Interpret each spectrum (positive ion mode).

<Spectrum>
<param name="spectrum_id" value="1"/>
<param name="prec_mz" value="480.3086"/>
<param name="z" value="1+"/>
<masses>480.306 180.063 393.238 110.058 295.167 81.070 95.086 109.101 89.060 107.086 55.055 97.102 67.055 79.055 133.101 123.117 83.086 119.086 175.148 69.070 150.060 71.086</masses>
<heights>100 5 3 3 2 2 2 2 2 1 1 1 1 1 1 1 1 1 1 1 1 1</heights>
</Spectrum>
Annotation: Fragments with one fitting formula: 123.117 C9H15+, 119.086 C9H11+, 109.101 C8H13+, 107.086 C8H11+, 97.102 C7H13+, 95.086 C7H11+, 89.060 C4H9O2+, 83.086 C6H11+, 81.070 C6H9+, 79.055 C6H7+, 69.070 C5H9+, 67.055 C5H7+, 55.055 C4H7+. Retention 7.6 min.

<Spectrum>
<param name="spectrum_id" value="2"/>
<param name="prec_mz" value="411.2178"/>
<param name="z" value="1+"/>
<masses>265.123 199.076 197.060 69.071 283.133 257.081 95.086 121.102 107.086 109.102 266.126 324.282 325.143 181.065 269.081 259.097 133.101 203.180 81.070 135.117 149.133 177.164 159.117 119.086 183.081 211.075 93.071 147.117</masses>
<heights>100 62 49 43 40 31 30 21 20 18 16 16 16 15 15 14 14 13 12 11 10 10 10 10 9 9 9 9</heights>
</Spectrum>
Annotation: Fragments with one fitting formula: 159.117 C12H15+, 149.133 C11H17+, 147.117 C11H15+, 133.101 C10H13+, 119.086 C9H11+, 109.102 C8H13+, 107.086 C8H11+, 95.086 C7H11+, 93.071 C7H9+, 81.070 C6H9+, 69.071 C5H9+. Retention 6.7 min.

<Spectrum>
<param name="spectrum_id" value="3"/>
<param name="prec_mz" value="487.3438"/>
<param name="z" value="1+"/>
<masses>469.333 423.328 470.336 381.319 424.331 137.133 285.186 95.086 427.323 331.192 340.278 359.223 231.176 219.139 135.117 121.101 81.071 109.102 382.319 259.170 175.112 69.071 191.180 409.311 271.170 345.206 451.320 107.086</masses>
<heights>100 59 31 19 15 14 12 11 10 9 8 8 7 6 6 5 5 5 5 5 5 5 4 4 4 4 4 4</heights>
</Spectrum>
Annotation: Fragments with one fitting formula: 137.133 C10H17+, 109.102 C8H13+, 95.086 C7H11+, 81.071 C6H9+. Retention 7.1 min.

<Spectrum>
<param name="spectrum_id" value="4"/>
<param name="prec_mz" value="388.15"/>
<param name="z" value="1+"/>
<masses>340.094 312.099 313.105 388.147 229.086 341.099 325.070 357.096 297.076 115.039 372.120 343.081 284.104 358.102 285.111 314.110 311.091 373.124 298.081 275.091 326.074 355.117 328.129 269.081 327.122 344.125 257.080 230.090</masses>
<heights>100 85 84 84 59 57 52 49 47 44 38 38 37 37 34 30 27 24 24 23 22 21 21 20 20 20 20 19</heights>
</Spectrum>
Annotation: Fragments with one fitting formula: 115.039 C5H7O3+. Retention 6.2 min.

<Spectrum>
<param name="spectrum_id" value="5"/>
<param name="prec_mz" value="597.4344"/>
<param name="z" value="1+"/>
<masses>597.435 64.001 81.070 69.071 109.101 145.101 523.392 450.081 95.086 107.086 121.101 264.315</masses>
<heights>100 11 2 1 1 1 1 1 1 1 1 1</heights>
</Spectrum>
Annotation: Fragments with one fitting formula: 145.101 C11H13+, 109.101 C8H13+, 107.086 C8H11+, 95.086 C7H11+, 81.070 C6H9+, 69.071 C5H9+. Retention 7.9 min.

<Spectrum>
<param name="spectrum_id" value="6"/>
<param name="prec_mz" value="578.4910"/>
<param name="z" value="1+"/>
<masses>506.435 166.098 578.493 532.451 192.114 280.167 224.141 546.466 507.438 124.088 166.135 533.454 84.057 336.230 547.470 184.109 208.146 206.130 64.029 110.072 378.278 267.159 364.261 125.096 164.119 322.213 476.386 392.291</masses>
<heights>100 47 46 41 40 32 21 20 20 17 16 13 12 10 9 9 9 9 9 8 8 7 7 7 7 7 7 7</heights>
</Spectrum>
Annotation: Fragments with one fitting formula: 125.096 C8H13O+. Retention 7.5 min.

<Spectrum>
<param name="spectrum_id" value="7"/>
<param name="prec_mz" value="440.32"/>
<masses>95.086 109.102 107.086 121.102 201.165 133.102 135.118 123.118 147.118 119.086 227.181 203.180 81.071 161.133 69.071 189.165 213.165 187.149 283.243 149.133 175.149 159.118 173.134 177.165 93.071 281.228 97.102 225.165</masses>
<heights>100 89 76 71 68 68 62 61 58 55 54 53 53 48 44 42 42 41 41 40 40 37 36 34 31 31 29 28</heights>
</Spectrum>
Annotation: Fragments with one fitting formula: 173.134 C13H17+, 161.133 C12H17+, 159.118 C12H15+, 149.133 C11H17+, 147.118 C11H15+, 133.102 C10H13+, 123.118 C9H15+, 119.086 C9H11+, 109.102 C8H13+, 107.086 C8H11+, 97.102 C7H13+. Retention 7.6 min.

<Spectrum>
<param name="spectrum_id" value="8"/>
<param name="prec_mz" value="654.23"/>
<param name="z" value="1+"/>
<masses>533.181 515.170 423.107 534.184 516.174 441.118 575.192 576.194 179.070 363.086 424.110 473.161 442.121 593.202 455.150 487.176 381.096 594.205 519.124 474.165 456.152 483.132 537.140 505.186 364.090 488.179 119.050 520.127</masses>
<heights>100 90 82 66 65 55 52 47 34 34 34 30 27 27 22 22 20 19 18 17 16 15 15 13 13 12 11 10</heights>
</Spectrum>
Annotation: Not annotated. Retention 6.3 min.

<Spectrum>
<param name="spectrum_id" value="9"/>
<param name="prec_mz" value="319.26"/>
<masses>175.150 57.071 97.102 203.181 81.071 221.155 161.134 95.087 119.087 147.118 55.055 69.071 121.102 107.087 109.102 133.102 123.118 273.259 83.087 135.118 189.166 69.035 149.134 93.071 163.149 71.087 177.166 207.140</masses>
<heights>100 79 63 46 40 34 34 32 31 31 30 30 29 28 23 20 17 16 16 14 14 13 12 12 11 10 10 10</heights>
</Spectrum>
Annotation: No confident match or formula. Retention 7.6 min.

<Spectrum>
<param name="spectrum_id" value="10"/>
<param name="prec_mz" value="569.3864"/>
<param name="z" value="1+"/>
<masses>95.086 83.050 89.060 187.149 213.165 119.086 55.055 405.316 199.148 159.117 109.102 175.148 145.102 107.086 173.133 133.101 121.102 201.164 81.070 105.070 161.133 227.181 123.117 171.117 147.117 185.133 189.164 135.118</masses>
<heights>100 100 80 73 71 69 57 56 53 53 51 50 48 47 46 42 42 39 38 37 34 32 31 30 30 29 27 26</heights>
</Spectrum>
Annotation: Fragments with one fitting formula: 173.133 C13H17+, 171.117 C13H15+, 161.133 C12H17+, 159.117 C12H15+, 147.117 C11H15+, 145.102 C11H13+, 133.101 C10H13+, 123.117 C9H15+, 119.086 C9H11+, 109.102 C8H13+, 107.086 C8H11+, 105.070 C8H9+, 95.086 C7H11+, 89.060 C4H9O2+, 83.050 C5H7O+, 81.070 C6H9+. Retention 7.2 min.

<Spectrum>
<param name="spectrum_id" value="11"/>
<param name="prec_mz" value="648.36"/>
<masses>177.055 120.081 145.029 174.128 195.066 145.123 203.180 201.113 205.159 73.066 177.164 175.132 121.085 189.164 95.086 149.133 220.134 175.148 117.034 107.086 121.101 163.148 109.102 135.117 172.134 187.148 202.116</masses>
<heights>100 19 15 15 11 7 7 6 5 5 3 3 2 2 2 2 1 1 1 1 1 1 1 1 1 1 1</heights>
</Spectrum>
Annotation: Fragments with one fitting formula: 174.128 C12H16N+, 145.123 C8H17O2+, 120.081 C8H10N+. Retention 6.9 min.

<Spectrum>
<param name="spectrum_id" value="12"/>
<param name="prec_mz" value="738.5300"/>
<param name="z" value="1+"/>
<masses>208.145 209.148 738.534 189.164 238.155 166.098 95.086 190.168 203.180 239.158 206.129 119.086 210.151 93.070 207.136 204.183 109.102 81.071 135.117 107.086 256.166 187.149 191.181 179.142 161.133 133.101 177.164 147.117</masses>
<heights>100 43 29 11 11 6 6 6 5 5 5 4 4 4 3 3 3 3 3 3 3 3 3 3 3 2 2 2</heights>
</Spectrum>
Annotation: Fragments with one fitting formula: 166.098 C8H12N3O+, 95.086 C7H11+. Retention 6.8 min.

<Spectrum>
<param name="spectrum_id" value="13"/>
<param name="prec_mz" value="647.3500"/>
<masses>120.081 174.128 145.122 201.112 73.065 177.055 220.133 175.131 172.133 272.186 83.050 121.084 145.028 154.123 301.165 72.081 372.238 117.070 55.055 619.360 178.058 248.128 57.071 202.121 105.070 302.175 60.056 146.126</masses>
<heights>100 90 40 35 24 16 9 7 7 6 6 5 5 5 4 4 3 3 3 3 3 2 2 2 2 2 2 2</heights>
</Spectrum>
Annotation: Fragments with one fitting formula: 174.128 C12H16N+, 145.122 C8H17O2+, 120.081 C8H10N+, 83.050 C5H7O+, 73.065 C4H9O+. Retention 6.9 min.

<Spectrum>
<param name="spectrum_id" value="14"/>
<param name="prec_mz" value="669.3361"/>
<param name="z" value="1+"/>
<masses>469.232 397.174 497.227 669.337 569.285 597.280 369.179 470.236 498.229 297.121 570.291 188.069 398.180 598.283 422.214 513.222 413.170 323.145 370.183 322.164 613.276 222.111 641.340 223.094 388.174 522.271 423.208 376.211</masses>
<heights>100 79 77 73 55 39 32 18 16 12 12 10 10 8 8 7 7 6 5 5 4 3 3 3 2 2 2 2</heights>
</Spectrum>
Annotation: No confident match or formula. Retention 6.9 min.

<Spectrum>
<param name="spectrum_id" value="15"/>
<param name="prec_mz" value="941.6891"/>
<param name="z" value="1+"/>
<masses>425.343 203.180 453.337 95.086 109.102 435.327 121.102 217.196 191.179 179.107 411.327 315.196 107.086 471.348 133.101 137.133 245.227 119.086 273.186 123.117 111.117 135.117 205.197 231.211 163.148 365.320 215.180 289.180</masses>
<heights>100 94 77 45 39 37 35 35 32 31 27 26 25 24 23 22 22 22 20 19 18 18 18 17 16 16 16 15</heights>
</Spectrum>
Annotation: Fragments with one fitting formula: 163.148 C12H19+, 137.133 C10H17+, 133.101 C10H13+, 123.117 C9H15+, 119.086 C9H11+, 111.117 C8H15+, 109.102 C8H13+, 107.086 C8H11+, 95.086 C7H11+. Retention 7.8 min.

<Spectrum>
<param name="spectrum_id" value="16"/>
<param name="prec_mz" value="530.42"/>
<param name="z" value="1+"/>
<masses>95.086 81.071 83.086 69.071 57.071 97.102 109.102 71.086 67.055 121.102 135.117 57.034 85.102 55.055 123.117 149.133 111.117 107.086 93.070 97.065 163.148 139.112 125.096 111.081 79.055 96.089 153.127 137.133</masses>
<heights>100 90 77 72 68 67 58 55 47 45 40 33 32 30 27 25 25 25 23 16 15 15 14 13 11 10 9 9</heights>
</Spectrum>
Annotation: Fragments with one fitting formula: 163.148 C12H19+, 153.127 C10H17O+, 149.133 C11H17+, 139.112 C9H15O+, 137.133 C10H17+, 125.096 C8H13O+, 123.117 C9H15+, 111.117 C8H15+, 111.081 C7H11O+, 109.102 C8H13+, 107.086 C8H11+, 97.102 C7H13+, 97.065 C6H9O+, 95.086 C7H11+, 93.070 C7H9+, 85.102 C6H13+, 83.086 C6H11+, 81.071 C6H9+, 79.055 C6H7+, 71.086 C5H11+, 69.071 C5H9+, 67.055 C5H7+, 55.055 C4H7+. Retention 7.3 min.

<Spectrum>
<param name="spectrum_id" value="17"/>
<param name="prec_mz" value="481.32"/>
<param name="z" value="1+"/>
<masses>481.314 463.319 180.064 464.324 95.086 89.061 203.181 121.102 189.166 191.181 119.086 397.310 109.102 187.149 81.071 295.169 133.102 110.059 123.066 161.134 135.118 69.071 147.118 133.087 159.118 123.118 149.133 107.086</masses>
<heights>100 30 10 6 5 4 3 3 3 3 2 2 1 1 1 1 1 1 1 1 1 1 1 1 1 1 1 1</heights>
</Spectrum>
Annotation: Fragments with one fitting formula: 119.086 C9H11+, 95.086 C7H11+. Retention 7.7 min.

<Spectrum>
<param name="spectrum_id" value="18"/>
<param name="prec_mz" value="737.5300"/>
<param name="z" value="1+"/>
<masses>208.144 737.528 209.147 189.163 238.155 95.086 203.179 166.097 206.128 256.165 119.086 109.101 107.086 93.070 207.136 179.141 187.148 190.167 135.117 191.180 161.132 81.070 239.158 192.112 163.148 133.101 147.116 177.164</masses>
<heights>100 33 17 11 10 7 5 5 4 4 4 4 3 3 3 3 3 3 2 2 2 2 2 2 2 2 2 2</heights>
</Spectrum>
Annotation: Fragments with one fitting formula: 166.097 C8H12N3O+, 95.086 C7H11+. Retention 6.7 min.

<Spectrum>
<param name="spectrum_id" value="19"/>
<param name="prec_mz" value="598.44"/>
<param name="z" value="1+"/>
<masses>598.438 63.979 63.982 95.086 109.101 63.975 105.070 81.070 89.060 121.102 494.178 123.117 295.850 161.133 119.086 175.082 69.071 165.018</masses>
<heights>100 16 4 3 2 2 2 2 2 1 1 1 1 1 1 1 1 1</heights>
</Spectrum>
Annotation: Fragments with one fitting formula: 161.133 C12H17+, 123.117 C9H15+, 119.086 C9H11+, 109.101 C8H13+, 105.070 C8H9+, 95.086 C7H11+, 89.060 C4H9O2+, 81.070 C6H9+. Retention 7.9 min.

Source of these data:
Source: Euphorbiaceae
Mass spectrometer: Q-Exactive Plus
Preparation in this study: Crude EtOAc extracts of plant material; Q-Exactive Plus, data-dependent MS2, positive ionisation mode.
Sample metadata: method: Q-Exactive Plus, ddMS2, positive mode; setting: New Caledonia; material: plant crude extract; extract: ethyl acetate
Title: New Caledonian Euphorbiaceae part1
Tags: euphorbiaceae, new-caledonia
